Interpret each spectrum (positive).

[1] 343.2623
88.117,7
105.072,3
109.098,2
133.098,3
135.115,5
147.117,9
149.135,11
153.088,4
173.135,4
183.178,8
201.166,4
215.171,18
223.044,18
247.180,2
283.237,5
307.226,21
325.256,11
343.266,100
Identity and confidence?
Mass differences fit H2O to 325.256. By mass alone: 147.117 C11H15+. tR 34 s.

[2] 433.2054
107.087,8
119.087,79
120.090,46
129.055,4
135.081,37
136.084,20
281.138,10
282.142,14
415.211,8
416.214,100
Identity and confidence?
By mass alone: 135.081 C9H11O+, 119.087 C9H11+, 107.087 C8H11+. tR 38 s.

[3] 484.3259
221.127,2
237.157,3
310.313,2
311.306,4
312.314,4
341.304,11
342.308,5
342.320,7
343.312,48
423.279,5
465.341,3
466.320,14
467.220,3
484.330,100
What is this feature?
Mass differences fit H2O to 466.320, C2H8NO4P to 343.312. tR 154 s.

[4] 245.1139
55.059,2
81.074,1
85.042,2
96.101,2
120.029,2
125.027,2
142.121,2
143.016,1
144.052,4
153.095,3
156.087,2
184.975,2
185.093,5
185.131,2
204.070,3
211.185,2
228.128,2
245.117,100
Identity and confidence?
Tentative composition C13H18NaO3+. Another ion of the same compound would help confirm this. tR 29 s.

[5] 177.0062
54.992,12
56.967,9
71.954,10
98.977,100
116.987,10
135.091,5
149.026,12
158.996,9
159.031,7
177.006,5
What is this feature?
Likely metal adduct ion. (p = 0.59). tR 6 s.

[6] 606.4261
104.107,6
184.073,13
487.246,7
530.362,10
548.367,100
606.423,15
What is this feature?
By mass alone: 104.107 C5H14NO+. Formula candidates: C33H61NNaO7+, score 0.08. tR 122 s.

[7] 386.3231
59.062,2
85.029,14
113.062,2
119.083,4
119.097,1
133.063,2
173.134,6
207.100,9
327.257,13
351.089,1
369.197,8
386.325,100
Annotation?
Tentative composition C22H44NO4+. tR 76 s.

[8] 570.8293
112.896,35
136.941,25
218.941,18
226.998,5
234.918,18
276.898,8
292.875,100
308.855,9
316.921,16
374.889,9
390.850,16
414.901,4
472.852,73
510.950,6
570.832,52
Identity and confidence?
Likely inorganic or metal-containing ion. (p = 0.80). tR 25 s.

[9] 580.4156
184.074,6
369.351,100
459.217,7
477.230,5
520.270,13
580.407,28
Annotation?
Formula candidates: C33H58NO7+, score 0.19. tR 149 s.

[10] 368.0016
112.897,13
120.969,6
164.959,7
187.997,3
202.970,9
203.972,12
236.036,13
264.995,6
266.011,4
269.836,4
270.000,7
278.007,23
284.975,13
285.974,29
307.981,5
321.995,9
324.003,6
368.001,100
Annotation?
Likely inorganic or metal-containing ion. (p = 0.80). tR 23 s.

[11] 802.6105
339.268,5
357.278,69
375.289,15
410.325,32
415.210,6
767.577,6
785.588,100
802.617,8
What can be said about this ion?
Tentative composition C48H84NO8+. Another ion of the same compound would help confirm this. (p = 0.59). tR 40 s.
Fragment ions: m/z 802.617 precursor | m/z 785.588 C48H81O8+ | m/z 767.577 C48H79O7+ | m/z 415.210 C24H31O6+ | m/z 410.325 C24H44NO4+ | m/z 375.289 C24H39O3+ | m/z 357.278 C24H37O2+ | m/z 339.268 C24H35O+

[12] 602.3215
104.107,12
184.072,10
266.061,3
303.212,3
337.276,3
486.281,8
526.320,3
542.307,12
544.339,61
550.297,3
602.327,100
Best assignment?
Mass differences fit C2H4O2 to 542.307. By mass alone: 104.107 C5H14NO+. Possible markers: 104.107 (choline). tR 77 s.

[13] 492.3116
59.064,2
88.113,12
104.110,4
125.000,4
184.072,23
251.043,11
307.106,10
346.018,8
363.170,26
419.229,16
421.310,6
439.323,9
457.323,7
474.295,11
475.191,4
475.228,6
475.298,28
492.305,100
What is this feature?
By mass alone: 88.113 C5H14N+. tR 56 s.

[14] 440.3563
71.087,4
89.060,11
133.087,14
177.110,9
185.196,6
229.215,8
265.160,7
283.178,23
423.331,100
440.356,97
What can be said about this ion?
Tentative composition C22H50NO7+. This spectrum alone may not be enough to confirm it. (p = 0.55). tR 71 s.
Fragment ions: m/z 440.356 precursor | m/z 423.331 C22H47O7+ | m/z 229.215 C14H29O2+ | m/z 133.087 C6H13O3+ | m/z 89.060 C4H9O2+ | m/z 71.087 C5H11+
Chance of each structure for C22H46O7 [M+NH4]+: CCCCCCCCCCOCCOCCOCCOCCOCCOCCO 0.22 | not listed 0.78

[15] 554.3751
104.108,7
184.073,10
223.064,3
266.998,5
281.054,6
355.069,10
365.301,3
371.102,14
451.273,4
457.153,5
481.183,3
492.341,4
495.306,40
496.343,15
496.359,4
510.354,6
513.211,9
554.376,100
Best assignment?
Mass differences fit C3H9N to 495.306. By mass alone: 104.108 C5H14NO+. Possible markers: 104.108 (choline). tR 120 s.

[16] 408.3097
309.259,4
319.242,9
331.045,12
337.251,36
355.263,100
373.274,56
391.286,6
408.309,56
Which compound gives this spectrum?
Likely 7alpha-hydroxy-3-oxo-5beta-cholan-24-oate, CC(CCC(=O)O)C1CCC2C3C(O)CC4CC(=O)CCC4(C)C3CCC12C or a close isomer (C24H38O4, [M+NH4]+). (p = 0.83). tR 35 s.
Fragment ions: m/z 408.309 precursor | m/z 391.286 C24H39O4+ | m/z 373.274 C24H37O3+ | m/z 355.263 C24H35O2+ | m/z 337.251 C24H33O+ | m/z 319.242 C24H31+ | m/z 309.259 C23H33+
Chance of each structure for C24H38O4 [M+NH4]+: 12alpha-hydroxy-3-oxo-5beta-cholan-24-oate, CC(CCC(=O)O)C1CCC2C3CCC4CC(=O)CCC4(C)C3CC(O)C12C 0.28 | 7alpha-hydroxy-3-oxo-5beta-cholan-24-oate, CC(CCC(=O)O)C1CCC2C3C(O)CC4CC(=O)CCC4(C)C3CCC12C 0.21 | CC(CCC(=O)O)C1CCC2C3CC(=O)C4CC(O)CCC4(C)C3CCC12C 0.03 | not listed 0.48

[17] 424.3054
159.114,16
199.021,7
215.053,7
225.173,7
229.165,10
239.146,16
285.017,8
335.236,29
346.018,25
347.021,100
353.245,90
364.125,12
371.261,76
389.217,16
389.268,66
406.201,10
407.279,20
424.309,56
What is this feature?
Tentative composition C24H42NO5+. tR 32 s.

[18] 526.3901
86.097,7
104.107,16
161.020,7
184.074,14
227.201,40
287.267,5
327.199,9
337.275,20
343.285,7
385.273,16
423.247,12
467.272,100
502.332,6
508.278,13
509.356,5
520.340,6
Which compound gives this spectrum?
By mass alone: 104.107 C5H14NO+, 86.097 C5H12N+. Possible markers: 104.107 (choline). tR 80 s.

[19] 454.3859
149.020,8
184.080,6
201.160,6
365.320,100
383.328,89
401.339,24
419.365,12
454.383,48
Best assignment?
Formula candidates: C27H52NO4+, score 0.80. Assuming C27H52NO4+: main product ions: 401.339 C27H45O2+, 383.328 C27H43O+, 365.320 C27H41+. tR 76 s.

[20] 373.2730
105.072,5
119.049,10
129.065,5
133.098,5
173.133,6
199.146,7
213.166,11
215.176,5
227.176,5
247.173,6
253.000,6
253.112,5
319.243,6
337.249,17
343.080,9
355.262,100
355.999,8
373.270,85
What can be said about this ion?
Ion C24H37O3+, likely [M+H]+ of C24H36O3; structure open. (p = 0.76). tR 35 s.
Fragment ions: m/z 373.270 precursor | m/z 355.262 C24H35O2+ | m/z 319.243 C24H31+ | m/z 173.133 C13H17+ | m/z 119.049 C8H7O+

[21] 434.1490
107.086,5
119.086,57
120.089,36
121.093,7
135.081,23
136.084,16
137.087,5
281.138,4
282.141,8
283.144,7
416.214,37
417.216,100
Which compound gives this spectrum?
By mass alone: 135.081 C9H11O+, 119.086 C9H11+, 107.086 C8H11+. tR 42 s.

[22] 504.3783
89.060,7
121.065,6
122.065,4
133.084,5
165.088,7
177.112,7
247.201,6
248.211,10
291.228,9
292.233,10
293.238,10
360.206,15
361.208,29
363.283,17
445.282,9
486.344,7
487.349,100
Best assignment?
Tentative composition C27H52NO7+. The selected precursor is its M+2 isotope peak. (p = 0.68). tR 94 s.

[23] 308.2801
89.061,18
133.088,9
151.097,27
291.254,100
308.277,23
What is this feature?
Tentative composition C16H38NO4+. (p = 0.69). tR 75 s.
Fragment ions: m/z 308.277 precursor | m/z 291.254 C16H35O4+ | m/z 151.097 C6H15O4+
Chance of each structure for C16H34O4 [M+NH4]+: 2-[2-(2-decoxyethoxy)ethoxy]ethanol, CCCCCCCCCCOCCOCCOCCO 0.20 | 2-[2-[2-(3-methylnonoxy)ethoxy]ethoxy]ethanol, CCCCCCC(C)CCOCCOCCOCCO 0.04 | 2-[2-[2-(8-methylnonoxy)ethoxy]ethoxy]ethanol, CC(C)CCCCCCCOCCOCCOCCO 0.04 | 2-[2-[2-(2-methylnonoxy)ethoxy]ethoxy]ethanol, CCCCCCCC(C)COCCOCCOCCO 0.03 | not listed 0.69

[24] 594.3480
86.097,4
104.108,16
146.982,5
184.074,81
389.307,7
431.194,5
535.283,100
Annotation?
Likely the lipid LPC 22:4 (C30H54NO7P, [M+Na]+). (p = 0.88). tR 110 s.
Fragment ions: m/z 535.283 C27H45NaO7P+ | m/z 389.307 C25H41O3+ | m/z 146.982 C2H5NaO4P+ | m/z 104.108 C5H14NO+ | m/z 86.097 C5H12N+

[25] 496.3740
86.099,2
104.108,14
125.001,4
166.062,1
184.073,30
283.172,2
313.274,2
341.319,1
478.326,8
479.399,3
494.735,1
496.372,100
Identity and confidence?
Ion C25H55NO6P+, likely [M+H]+ of C25H54NO6P; structure open. Class: Glycerophospholipids. This scan alone may not settle the call. (p = 0.91). tR 141 s.
Fragment ions: m/z 496.372 precursor | m/z 313.274 C19H37O3+ | m/z 184.073 C5H15NO4P+ | m/z 166.062 C5H13NO3P+ | m/z 125.001 C2H6O4P+ | m/z 104.108 C5H14NO+
Chance of each structure for C25H54NO6P [M+H]+: 1-O-hexadecyl-2-C-methyl-3-phosphatidylcholine, CCCCCCCCCCCCCCCCOCC(C)(O)COP(=O)([O-])OCC[N+](C)(C)C 0.30 | 1-O-Hexadecyl-2-O-methyl-rac-glycero-3-phosphocholine, CCCCCCCCCCCCCCCCOCC(COP(=O)([O-])OCC[N+](C)(C)C)OC 0.06 | not listed 0.64

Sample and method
Run type: pooled QC
Dataset: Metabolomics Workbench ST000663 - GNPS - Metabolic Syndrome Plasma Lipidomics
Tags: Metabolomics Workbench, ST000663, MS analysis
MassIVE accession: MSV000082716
